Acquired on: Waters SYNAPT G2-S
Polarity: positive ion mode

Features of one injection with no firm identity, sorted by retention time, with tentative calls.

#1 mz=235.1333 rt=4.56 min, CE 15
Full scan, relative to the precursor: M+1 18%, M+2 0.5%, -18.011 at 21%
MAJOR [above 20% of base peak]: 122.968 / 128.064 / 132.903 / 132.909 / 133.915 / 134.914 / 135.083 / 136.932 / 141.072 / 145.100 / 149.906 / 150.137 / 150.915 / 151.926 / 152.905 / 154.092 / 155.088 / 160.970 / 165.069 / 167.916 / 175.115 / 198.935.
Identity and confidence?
Unknown.

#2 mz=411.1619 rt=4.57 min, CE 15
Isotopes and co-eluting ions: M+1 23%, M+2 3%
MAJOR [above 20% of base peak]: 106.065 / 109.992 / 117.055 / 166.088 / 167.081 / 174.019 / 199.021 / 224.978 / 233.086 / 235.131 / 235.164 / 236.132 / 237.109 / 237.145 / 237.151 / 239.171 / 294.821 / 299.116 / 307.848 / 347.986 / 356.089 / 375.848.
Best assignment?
Best ion formula, uncertain: C18H28NaO9+. Another ion of the same compound would help confirm this. Much of the strong signal is not assigned to this ion.

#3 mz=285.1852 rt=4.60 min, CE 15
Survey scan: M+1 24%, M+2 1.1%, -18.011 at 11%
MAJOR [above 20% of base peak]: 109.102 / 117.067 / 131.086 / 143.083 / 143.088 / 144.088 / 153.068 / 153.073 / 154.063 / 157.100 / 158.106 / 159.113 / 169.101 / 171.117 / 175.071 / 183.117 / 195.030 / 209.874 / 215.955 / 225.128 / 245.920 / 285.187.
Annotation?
Best ion formula, uncertain: C19H25O2+. Much of the strong signal is not assigned to this ion.

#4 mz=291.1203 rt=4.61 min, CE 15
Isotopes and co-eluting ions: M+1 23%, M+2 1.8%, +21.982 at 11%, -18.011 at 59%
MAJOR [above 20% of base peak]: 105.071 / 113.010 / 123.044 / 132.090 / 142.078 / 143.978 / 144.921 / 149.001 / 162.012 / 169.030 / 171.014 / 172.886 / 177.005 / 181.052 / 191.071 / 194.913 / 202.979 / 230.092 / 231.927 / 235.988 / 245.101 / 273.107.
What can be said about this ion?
By mass alone: 105.071 C8H9+.

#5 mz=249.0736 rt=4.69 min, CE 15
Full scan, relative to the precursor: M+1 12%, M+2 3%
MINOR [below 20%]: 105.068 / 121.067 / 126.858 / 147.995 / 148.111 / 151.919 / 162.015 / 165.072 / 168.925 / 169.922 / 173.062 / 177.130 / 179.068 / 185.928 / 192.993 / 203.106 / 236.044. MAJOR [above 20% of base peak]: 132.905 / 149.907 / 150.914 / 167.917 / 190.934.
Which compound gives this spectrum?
Unknown.

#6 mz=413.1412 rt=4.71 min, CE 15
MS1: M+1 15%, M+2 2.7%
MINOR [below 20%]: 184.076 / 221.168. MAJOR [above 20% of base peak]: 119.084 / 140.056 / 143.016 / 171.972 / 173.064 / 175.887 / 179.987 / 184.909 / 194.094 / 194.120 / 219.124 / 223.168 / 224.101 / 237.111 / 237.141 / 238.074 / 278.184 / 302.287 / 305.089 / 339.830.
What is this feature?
Mass differences fit C6H8O6 to 237.111.

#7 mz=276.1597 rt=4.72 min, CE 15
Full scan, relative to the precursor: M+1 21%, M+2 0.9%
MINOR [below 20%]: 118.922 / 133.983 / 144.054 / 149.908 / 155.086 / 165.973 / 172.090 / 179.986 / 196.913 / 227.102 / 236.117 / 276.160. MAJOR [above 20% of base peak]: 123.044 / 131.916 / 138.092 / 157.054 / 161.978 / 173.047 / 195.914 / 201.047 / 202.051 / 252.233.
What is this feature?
Best ion formula, uncertain: C16H22NO3+. Much of the strong signal is not assigned to this ion.

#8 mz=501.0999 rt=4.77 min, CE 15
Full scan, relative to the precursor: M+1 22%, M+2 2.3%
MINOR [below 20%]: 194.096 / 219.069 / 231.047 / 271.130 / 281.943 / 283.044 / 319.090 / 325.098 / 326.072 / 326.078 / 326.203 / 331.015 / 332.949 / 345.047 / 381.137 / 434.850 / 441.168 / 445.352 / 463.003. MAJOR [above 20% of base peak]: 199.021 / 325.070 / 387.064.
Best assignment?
Best ion formula, uncertain: C22H22NaO12+. Confidence 0.89.
Fragment ions: m/z 345.047 C13H13O11+ | m/z 231.047 C7H12NaO7+ | m/z 199.021 C6H8NaO6+

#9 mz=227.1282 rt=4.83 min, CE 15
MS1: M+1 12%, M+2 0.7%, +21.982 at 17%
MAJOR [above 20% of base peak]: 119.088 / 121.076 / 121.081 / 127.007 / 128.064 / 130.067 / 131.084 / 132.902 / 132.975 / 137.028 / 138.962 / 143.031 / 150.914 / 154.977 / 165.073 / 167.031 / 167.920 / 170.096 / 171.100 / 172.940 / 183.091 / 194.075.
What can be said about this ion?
Best ion formula, uncertain: C12H19O4+. A better scan would help confirm this. Much of the strong signal is not assigned to this ion.

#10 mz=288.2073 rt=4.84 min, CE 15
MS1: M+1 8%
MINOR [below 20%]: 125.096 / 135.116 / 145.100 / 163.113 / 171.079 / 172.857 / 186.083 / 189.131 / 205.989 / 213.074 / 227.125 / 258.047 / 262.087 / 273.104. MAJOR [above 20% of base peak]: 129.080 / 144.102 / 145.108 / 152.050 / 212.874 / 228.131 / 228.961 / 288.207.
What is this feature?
By mass alone: 163.113 C11H15O+.

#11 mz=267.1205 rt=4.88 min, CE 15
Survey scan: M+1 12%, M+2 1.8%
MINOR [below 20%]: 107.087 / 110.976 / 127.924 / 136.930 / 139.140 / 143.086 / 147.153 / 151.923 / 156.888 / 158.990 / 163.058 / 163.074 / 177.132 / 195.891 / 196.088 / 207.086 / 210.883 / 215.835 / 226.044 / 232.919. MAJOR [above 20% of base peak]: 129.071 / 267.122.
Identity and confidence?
By mass alone: 143.086 C11H11+, 129.071 C10H9+, 107.087 C8H11+.

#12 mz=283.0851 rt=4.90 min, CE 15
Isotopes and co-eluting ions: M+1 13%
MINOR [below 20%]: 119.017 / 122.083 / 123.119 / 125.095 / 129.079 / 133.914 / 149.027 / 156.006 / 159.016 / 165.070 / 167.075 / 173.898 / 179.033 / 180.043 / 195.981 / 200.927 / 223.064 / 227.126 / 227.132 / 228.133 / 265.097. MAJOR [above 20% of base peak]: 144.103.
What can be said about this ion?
Candidate ion formulas, none certain: C11H15N4O3S+ (59% of fragment height). Mass differences fit C2H4O2 to 223.064. By mass alone: 144.103 C7H14NO2+.

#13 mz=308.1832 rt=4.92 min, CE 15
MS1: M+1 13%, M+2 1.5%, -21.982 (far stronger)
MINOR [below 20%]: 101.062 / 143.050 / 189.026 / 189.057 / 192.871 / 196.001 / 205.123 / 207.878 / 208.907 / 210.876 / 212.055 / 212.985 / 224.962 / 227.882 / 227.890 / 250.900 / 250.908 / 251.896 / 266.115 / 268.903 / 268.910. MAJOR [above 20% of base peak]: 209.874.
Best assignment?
Ion formula C15H27NNaO4+; adduct and structure open. Another ion of the same compound would help confirm this. Much of the strong signal is not assigned to this ion.

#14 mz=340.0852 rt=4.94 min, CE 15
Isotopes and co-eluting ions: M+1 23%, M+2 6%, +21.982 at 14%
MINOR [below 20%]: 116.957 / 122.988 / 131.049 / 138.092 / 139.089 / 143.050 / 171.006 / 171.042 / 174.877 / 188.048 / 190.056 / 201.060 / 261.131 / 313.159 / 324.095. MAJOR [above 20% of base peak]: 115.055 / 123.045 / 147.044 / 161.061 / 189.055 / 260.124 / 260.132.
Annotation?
By mass alone: 115.055 C9H7+.

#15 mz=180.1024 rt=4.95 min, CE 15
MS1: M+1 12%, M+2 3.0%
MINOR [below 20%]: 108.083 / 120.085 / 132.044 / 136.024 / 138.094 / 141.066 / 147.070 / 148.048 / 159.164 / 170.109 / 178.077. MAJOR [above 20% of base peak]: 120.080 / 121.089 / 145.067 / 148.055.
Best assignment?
Best ion formula, uncertain: C10H14NO2+. Confidence 0.81.
Fragment ions: m/z 132.044 C8H6NO+ | m/z 120.080 C8H10N+

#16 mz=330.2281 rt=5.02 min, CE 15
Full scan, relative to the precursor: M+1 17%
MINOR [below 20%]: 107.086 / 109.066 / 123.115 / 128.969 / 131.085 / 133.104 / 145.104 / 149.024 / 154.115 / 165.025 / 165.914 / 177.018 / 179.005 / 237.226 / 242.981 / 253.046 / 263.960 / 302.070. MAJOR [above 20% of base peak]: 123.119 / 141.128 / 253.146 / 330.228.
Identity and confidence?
Best ion formula, uncertain: C17H32NO5+. A better scan would help confirm this.

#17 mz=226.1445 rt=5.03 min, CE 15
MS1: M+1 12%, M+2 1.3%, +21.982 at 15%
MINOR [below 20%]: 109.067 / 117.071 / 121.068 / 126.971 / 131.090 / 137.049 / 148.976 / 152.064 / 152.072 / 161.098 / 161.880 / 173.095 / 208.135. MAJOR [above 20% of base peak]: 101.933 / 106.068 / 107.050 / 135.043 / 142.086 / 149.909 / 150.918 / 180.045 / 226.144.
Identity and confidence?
Best ion formula, uncertain: C12H20NO3+. Much of the strong signal is not assigned to this ion.

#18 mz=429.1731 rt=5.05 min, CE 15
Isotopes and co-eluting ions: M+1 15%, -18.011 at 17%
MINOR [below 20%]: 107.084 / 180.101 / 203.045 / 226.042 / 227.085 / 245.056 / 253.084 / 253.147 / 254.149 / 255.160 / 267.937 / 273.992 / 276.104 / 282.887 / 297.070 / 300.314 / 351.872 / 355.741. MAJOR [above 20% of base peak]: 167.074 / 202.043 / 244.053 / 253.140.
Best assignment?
Mass differences fit C6H8O6 to 253.140.

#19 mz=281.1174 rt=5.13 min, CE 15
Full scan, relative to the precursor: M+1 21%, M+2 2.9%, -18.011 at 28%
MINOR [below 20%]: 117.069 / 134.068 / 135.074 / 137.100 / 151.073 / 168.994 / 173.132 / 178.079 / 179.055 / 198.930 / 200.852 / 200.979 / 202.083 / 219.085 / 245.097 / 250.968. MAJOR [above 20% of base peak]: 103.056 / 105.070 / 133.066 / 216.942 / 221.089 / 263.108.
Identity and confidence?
Best ion formula, uncertain: C18H17O3+. Confidence 0.84.
Fragment ions: m/z 263.108 C18H15O2+ | m/z 245.097 C18H13O+ | m/z 133.066 C9H9O+ | m/z 117.069 C9H9+ | m/z 105.070 C8H9+

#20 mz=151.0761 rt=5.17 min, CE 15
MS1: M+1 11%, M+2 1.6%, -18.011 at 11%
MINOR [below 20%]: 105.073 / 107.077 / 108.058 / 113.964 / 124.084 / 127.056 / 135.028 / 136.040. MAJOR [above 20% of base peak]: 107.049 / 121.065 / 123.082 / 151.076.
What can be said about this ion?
Best ion formula, uncertain: C9H11O2+. Confidence 0.90.
Fragment ions: m/z 151.076 C9H11O2+ precursor | m/z 123.082 C8H11O+ | m/z 121.065 C8H9O+ | m/z 107.049 C7H7O+
Possible structures for C9H10O2 [M+H]+ (probability): 11% 3-(2-hydroxyethenyl)-2-methylphenol, Cc1c(O)cccc1C=CO | 6% 4,5,6,7-tetrahydro-1-benzofuran-7-carbaldehyde, O=CC1CCCc2ccoc21 | 6% CC1=CC=CC2(C=O)OC12C | 3% 2-(2-Furanyl)-3-methyl-2-butenal, CC(C)=C(C=O)c1ccco1 | 74% something else

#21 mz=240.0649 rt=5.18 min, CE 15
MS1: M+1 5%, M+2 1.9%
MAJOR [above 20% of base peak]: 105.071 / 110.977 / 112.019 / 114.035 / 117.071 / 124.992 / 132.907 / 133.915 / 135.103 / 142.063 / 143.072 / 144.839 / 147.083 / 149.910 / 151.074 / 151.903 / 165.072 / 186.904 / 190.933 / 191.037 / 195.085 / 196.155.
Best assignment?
By mass alone: 117.071 C9H9+.

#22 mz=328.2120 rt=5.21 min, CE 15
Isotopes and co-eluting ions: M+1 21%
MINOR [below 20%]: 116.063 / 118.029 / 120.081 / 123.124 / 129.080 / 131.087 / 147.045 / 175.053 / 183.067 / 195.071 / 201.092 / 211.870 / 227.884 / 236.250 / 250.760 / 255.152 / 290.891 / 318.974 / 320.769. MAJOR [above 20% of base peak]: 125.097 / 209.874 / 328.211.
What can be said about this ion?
Best ion formula, uncertain: C17H30NO5+. The call may need more than this one scan. Confidence 0.83.
Fragment ions: m/z 328.211 C17H30NO5+ precursor | m/z 147.045 C9H7O2+ | m/z 131.087 C10H11+ | m/z 125.097 C8H13O+ | m/z 120.081 C8H10N+ | m/z 118.029 C7H4NO+
